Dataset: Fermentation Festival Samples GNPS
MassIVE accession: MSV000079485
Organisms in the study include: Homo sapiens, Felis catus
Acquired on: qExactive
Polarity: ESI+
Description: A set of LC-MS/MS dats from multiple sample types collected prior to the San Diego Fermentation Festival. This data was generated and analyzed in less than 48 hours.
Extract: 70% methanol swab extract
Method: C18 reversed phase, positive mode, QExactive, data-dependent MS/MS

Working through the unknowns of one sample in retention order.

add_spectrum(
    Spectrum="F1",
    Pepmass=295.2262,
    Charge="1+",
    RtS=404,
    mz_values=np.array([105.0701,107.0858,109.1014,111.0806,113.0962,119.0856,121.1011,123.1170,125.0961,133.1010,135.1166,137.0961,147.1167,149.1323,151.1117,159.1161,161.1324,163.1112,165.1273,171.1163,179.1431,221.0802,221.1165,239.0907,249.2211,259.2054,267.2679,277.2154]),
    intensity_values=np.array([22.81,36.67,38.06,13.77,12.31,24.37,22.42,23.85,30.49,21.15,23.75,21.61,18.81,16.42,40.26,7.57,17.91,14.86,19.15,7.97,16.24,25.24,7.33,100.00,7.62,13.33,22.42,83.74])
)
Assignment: Small ions: 161.1324 C12H17+, 151.1117 C10H15O+, 149.1323 C11H17+, 147.1167 C11H15+, 137.0961 C9H13O+, 135.1166 C10H15+, 133.1010 C10H13+, 125.0961 C8H13O+, 123.1170 C9H15+, 121.1011 C9H13+, 119.0856 C9H11+, 113.0962 C7H13O+, 111.0806 C7H11O+, 109.1014 C8H13+, 107.0858 C8H11+, 105.0701 C8H9+. No confident formula. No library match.

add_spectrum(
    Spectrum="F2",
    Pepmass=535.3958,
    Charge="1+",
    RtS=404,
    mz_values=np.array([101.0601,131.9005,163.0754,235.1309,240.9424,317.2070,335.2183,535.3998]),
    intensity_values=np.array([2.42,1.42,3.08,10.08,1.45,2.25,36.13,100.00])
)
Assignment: Small ions: 101.0601 C5H9O2+. No confident formula. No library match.

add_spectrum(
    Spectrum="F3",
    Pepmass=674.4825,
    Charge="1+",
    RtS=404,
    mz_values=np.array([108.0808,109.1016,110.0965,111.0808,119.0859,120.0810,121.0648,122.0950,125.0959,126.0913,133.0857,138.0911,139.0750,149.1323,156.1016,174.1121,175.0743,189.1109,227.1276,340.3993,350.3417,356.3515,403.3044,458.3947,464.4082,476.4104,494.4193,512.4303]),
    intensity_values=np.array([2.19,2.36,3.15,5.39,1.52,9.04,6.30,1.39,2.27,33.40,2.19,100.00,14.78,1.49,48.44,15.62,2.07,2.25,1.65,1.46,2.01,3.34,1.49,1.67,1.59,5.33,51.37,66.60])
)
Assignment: Small ions: 126.0913 C7H12NO+, 121.0648 C8H9O+, 120.0810 C8H10N+, 111.0808 C7H11O+. No confident formula. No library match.

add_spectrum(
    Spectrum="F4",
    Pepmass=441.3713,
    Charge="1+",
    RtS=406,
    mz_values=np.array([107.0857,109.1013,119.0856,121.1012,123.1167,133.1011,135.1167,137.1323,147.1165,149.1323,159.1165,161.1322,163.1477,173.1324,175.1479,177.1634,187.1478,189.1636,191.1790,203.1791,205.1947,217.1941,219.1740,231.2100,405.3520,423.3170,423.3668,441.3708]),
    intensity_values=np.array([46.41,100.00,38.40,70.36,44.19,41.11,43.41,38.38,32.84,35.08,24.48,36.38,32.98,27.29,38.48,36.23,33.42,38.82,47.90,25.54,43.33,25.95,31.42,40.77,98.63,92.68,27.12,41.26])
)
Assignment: Small ions: 173.1324 C13H17+, 163.1477 C12H19+, 161.1322 C12H17+, 159.1165 C12H15+, 149.1323 C11H17+, 147.1165 C11H15+, 137.1323 C10H17+, 135.1167 C10H15+, 133.1011 C10H13+, 123.1167 C9H15+, 121.1012 C9H13+, 119.0856 C9H11+, 109.1013 C8H13+, 107.0857 C8H11+. No confident formula. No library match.

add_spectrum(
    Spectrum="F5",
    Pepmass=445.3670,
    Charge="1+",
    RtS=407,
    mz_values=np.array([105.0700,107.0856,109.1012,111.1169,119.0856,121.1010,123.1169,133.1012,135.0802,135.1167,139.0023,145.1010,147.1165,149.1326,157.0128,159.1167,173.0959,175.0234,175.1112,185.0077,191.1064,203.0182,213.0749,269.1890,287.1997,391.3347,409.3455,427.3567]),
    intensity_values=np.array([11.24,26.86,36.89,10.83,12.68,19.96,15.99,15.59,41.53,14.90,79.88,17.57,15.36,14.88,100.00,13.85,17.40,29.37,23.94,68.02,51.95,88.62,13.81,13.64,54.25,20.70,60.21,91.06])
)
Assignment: Small ions: 159.1167 C12H15+, 149.1326 C11H17+, 147.1165 C11H15+, 145.1010 C11H13+, 135.1167 C10H15+, 133.1012 C10H13+, 123.1169 C9H15+, 121.1010 C9H13+, 119.0856 C9H11+, 111.1169 C8H15+, 109.1012 C8H13+, 107.0856 C8H11+, 105.0700 C8H9+. No confident formula. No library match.

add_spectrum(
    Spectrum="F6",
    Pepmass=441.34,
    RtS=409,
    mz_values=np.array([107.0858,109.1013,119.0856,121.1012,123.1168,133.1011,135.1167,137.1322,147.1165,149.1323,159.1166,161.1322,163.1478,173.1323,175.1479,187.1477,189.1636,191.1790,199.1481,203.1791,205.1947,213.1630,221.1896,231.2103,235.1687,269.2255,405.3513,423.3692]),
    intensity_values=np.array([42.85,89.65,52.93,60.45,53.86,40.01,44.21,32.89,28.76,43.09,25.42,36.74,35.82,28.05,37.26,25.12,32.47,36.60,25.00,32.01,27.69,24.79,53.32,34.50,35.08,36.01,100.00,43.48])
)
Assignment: Ion formula probably C25H46NO5+. The selected precursor is its M+1 isotope peak.

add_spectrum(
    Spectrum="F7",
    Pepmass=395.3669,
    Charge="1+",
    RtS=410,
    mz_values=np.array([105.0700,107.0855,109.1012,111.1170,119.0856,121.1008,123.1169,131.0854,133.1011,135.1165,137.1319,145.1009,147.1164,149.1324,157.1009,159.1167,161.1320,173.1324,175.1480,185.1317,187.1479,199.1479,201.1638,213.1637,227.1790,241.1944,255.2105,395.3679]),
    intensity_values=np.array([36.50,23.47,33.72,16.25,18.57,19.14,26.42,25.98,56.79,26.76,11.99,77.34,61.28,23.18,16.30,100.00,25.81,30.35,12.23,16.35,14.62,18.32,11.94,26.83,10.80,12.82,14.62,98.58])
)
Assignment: Small ions: 173.1324 C13H17+, 161.1320 C12H17+, 159.1167 C12H15+, 157.1009 C12H13+, 149.1324 C11H17+, 147.1164 C11H15+, 145.1009 C11H13+, 137.1319 C10H17+, 135.1165 C10H15+, 133.1011 C10H13+, 131.0854 C10H11+, 123.1169 C9H15+, 121.1008 C9H13+, 119.0856 C9H11+, 111.1170 C8H15+, 109.1012 C8H13+, 107.0855 C8H11+, 105.0700 C8H9+. No confident formula. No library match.

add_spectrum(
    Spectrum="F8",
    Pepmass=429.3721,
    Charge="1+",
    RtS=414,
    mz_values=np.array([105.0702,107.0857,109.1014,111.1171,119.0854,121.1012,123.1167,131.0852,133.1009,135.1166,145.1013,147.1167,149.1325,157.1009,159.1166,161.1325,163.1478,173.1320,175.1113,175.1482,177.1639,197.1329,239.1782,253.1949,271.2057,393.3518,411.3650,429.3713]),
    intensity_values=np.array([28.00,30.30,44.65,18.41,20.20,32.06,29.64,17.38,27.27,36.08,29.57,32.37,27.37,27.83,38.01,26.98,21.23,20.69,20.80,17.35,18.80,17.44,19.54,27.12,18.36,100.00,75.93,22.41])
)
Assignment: Small ions: 173.1320 C13H17+, 163.1478 C12H19+, 161.1325 C12H17+, 159.1166 C12H15+, 157.1009 C12H13+, 149.1325 C11H17+, 147.1167 C11H15+, 145.1013 C11H13+, 135.1166 C10H15+, 133.1009 C10H13+, 131.0852 C10H11+, 123.1167 C9H15+, 121.1012 C9H13+, 119.0854 C9H11+, 111.1171 C8H15+, 109.1014 C8H13+, 107.0857 C8H11+, 105.0702 C8H9+. No confident formula. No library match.

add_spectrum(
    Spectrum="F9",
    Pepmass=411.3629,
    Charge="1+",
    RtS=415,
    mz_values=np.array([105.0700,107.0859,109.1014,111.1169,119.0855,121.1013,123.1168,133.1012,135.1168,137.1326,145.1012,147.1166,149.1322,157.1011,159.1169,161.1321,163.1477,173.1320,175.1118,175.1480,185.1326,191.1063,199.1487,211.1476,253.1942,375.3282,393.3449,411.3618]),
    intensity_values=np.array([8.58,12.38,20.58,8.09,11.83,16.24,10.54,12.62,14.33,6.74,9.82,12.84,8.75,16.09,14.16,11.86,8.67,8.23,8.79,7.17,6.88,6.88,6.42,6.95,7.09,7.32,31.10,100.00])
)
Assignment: Small ions: 173.1320 C13H17+, 163.1477 C12H19+, 161.1321 C12H17+, 159.1169 C12H15+, 157.1011 C12H13+, 149.1322 C11H17+, 147.1166 C11H15+, 145.1012 C11H13+, 137.1326 C10H17+, 135.1168 C10H15+, 133.1012 C10H13+, 123.1168 C9H15+, 121.1013 C9H13+, 119.0855 C9H11+, 111.1169 C8H15+, 109.1014 C8H13+, 107.0859 C8H11+, 105.0700 C8H9+. No confident formula. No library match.

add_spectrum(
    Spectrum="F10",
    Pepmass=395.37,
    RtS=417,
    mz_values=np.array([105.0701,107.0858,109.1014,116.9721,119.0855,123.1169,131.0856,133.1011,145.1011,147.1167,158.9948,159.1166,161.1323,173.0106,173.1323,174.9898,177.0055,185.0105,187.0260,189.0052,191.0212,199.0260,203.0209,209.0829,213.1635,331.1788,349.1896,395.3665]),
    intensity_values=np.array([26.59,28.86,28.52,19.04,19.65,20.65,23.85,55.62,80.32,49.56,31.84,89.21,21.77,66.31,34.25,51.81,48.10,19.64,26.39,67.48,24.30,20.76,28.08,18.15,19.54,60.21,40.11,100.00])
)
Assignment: Small ions: 173.1323 C13H17+, 161.1323 C12H17+, 159.1166 C12H15+, 147.1167 C11H15+, 145.1011 C11H13+, 133.1011 C10H13+, 131.0856 C10H11+, 123.1169 C9H15+, 119.0855 C9H11+, 109.1014 C8H13+, 107.0858 C8H11+, 105.0701 C8H9+. No confident formula. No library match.

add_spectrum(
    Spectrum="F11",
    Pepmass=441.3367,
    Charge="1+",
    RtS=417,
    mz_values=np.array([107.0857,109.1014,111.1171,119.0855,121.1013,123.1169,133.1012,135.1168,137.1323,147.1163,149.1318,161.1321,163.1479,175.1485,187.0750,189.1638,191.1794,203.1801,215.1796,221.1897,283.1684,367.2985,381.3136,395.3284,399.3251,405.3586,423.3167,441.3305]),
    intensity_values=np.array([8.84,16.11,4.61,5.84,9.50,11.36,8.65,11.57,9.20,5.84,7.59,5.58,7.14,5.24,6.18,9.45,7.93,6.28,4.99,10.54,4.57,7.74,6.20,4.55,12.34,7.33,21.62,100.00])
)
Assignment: Small ions: 163.1479 C12H19+, 161.1321 C12H17+, 149.1318 C11H17+, 147.1163 C11H15+, 137.1323 C10H17+, 135.1168 C10H15+, 133.1012 C10H13+, 123.1169 C9H15+, 121.1013 C9H13+, 119.0855 C9H11+, 111.1171 C8H15+, 109.1014 C8H13+, 107.0857 C8H11+. No confident formula. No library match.

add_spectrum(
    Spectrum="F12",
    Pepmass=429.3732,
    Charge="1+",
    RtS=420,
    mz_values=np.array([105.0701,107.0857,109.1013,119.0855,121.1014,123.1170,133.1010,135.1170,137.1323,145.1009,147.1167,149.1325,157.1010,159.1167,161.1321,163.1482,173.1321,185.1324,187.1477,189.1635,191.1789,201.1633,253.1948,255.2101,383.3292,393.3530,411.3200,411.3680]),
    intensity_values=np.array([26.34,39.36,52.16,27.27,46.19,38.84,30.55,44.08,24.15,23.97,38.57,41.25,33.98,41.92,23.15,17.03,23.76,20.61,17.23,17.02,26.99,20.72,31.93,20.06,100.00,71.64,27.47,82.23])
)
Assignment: Small ions: 173.1321 C13H17+, 163.1482 C12H19+, 161.1321 C12H17+, 159.1167 C12H15+, 157.1010 C12H13+, 149.1325 C11H17+, 147.1167 C11H15+, 145.1009 C11H13+, 137.1323 C10H17+, 135.1170 C10H15+, 133.1010 C10H13+, 123.1170 C9H15+, 121.1014 C9H13+, 119.0855 C9H11+, 109.1013 C8H13+, 107.0857 C8H11+, 105.0701 C8H9+. No confident formula. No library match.

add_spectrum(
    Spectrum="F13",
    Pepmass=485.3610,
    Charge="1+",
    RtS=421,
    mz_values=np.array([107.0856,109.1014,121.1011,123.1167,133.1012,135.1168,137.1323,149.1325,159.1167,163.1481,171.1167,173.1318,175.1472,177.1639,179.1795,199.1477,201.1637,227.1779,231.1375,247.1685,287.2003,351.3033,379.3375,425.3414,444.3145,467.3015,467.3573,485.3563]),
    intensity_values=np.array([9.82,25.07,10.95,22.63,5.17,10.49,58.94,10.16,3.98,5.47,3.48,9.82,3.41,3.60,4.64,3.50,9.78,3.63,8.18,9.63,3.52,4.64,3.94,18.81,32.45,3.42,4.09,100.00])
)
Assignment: Small ions: 173.1318 C13H17+, 171.1167 C13H15+, 163.1481 C12H19+, 159.1167 C12H15+, 149.1325 C11H17+, 137.1323 C10H17+, 135.1168 C10H15+, 133.1012 C10H13+, 123.1167 C9H15+, 121.1011 C9H13+, 109.1014 C8H13+, 107.0856 C8H11+. No confident formula. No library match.

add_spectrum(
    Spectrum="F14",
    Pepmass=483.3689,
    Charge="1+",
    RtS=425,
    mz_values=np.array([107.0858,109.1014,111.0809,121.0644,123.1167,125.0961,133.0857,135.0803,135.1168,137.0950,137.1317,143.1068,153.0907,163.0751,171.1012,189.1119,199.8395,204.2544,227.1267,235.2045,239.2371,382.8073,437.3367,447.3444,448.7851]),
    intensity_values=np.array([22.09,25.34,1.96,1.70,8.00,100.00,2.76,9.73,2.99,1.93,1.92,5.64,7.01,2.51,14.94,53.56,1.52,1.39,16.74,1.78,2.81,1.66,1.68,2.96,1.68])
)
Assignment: Small ions: 143.1068 C8H15O2+, 125.0961 C8H13O+, 123.1167 C9H15+, 109.1014 C8H13+, 107.0858 C8H11+. No confident formula. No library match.

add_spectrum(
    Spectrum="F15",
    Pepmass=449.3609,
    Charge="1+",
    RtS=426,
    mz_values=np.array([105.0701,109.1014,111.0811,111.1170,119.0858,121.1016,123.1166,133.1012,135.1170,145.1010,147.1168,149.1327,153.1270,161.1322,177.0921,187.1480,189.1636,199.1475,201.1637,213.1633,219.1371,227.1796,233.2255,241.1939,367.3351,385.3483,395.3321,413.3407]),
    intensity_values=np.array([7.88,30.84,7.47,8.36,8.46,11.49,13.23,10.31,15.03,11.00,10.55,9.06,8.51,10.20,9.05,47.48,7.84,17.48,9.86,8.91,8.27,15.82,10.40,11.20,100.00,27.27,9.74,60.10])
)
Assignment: Small ions: 161.1322 C12H17+, 149.1327 C11H17+, 147.1168 C11H15+, 145.1010 C11H13+, 135.1170 C10H15+, 133.1012 C10H13+, 123.1166 C9H15+, 121.1016 C9H13+, 119.0858 C9H11+, 111.1170 C8H15+, 111.0811 C7H11O+, 109.1014 C8H13+, 105.0701 C8H9+. No confident formula. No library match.

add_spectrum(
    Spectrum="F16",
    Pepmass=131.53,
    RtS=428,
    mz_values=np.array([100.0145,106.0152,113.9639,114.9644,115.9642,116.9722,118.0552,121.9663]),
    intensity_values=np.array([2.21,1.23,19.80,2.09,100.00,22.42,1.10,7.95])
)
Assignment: Reads as inorganic or metal-containing ion.

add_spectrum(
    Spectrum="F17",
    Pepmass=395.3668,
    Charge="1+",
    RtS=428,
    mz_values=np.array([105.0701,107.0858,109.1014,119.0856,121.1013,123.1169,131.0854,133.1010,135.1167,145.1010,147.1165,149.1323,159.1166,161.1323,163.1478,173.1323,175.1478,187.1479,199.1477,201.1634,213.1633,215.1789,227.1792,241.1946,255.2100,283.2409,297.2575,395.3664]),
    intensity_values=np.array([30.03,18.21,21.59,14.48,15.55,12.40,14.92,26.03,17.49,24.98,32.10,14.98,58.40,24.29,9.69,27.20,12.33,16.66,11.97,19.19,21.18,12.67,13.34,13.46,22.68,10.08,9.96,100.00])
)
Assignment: Small ions: 173.1323 C13H17+, 163.1478 C12H19+, 161.1323 C12H17+, 159.1166 C12H15+, 149.1323 C11H17+, 147.1165 C11H15+, 145.1010 C11H13+, 135.1167 C10H15+, 133.1010 C10H13+, 131.0854 C10H11+, 123.1169 C9H15+, 121.1013 C9H13+, 119.0856 C9H11+, 109.1014 C8H13+, 107.0858 C8H11+, 105.0701 C8H9+. No confident formula. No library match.

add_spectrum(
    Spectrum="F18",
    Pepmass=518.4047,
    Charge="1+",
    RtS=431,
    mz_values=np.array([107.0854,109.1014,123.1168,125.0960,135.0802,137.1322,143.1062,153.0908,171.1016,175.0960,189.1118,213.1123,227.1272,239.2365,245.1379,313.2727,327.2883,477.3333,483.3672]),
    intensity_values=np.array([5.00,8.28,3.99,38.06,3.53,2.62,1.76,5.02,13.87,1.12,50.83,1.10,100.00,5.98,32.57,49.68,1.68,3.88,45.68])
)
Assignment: Small ions: 109.1014 C8H13+, 107.0854 C8H11+. No confident formula. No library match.

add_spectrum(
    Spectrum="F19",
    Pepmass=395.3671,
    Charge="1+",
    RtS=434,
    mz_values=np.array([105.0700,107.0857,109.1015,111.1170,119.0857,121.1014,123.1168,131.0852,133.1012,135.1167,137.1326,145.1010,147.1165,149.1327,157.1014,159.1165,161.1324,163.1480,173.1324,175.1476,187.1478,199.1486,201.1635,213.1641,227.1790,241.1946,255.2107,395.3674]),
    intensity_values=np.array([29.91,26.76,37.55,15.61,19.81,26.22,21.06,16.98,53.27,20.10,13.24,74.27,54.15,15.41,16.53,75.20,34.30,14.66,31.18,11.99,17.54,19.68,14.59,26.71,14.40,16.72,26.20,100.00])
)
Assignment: Small ions: 173.1324 C13H17+, 163.1480 C12H19+, 161.1324 C12H17+, 159.1165 C12H15+, 157.1014 C12H13+, 149.1327 C11H17+, 147.1165 C11H15+, 145.1010 C11H13+, 137.1326 C10H17+, 135.1167 C10H15+, 133.1012 C10H13+, 131.0852 C10H11+, 123.1168 C9H15+, 121.1014 C9H13+, 119.0857 C9H11+, 111.1170 C8H15+, 109.1015 C8H13+, 107.0857 C8H11+, 105.0700 C8H9+. No confident formula. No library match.
